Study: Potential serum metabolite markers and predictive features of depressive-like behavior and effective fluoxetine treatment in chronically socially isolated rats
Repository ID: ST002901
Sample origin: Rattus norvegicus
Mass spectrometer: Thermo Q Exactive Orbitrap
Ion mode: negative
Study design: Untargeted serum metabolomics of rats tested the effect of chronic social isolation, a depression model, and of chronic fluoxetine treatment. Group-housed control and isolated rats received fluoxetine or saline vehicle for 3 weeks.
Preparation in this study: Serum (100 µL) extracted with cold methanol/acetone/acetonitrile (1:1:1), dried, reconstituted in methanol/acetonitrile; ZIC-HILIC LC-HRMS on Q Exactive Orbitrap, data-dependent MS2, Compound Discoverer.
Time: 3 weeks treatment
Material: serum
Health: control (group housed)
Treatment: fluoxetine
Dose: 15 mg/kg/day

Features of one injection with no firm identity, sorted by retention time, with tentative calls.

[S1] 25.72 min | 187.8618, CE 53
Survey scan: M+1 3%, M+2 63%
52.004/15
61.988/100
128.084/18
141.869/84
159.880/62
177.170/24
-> Likely inorganic or metal-containing ion.

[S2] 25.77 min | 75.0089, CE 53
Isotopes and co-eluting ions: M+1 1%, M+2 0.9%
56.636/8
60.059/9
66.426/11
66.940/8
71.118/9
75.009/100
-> Ion formula C2H3O3-; adduct and structure open. This scan alone may not settle the call.

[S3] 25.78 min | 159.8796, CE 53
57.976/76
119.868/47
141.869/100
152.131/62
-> Likely inorganic or metal-containing ion.

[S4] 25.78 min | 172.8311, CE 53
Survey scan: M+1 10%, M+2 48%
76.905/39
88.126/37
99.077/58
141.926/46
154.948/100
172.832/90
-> Likely inorganic or metal-containing ion.

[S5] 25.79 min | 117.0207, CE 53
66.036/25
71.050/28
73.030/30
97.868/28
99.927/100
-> No confident match or formula. The spectrum may be mixed.

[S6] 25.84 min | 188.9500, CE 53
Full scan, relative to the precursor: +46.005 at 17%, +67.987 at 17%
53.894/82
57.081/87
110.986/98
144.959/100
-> Likely inorganic or metal-containing ion.

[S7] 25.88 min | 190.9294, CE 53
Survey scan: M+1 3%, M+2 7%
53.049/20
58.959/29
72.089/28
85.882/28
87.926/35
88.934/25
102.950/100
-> Likely inorganic or metal-containing ion. This scan alone may not settle the call.

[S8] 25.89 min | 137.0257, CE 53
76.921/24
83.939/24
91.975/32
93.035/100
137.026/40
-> Likely inorganic or metal-containing ion. The spectrum may be mixed.

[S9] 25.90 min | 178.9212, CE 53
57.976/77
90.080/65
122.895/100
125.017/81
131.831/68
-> Likely inorganic or metal-containing ion. The spectrum may be mixed.

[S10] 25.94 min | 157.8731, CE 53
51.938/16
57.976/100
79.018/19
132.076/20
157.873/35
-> Likely inorganic or metal-containing ion.

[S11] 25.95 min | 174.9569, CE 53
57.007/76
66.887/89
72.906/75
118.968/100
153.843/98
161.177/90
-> Likely inorganic or metal-containing ion.

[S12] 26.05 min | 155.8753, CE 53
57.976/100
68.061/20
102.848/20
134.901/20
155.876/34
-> Likely inorganic or metal-containing ion.

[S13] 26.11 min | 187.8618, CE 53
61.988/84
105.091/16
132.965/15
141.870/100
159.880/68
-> Likely inorganic or metal-containing ion. This scan alone may not settle the call.

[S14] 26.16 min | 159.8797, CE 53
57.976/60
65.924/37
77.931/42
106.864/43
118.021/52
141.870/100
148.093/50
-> Likely inorganic or metal-containing ion.

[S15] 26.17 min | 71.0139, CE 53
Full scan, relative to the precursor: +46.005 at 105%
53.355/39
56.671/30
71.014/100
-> Ion formula probably C3H3O2-. Another ion of the same compound would help confirm this.

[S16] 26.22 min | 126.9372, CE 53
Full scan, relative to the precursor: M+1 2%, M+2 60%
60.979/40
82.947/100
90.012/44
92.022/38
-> Likely inorganic or metal-containing ion. This scan alone may not settle the call.

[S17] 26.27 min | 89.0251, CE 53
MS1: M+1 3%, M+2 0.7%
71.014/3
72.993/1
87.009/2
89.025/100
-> Likely formula C3H6O3 ([M-H]-, ion C3H5O3-).
Chance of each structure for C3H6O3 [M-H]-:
  Lactic acid, CC(O)C(=O)O: 17%
  1,1-dihydroxypropan-2-one, CC(=O)C(O)O: 8%
  Dihydroxyacetone, O=C(CO)CO: 6%
  prop-2-ene-1,1,2-triol, C=C(O)C(O)O: 5%
  3,3-dihydroxypropanal, O=CCC(O)O: 4%
  none of these: 60%
Peak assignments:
  89.025 precursor
  72.993 C2HO3- (CH4 lost)
  71.014 C3H3O2- (H2O lost)

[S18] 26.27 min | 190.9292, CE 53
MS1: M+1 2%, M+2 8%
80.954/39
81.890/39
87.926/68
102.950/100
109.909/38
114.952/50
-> Likely inorganic or metal-containing ion.

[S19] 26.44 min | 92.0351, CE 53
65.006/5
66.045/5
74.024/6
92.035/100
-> Ion formula C2H6NO3-; adduct and structure open.
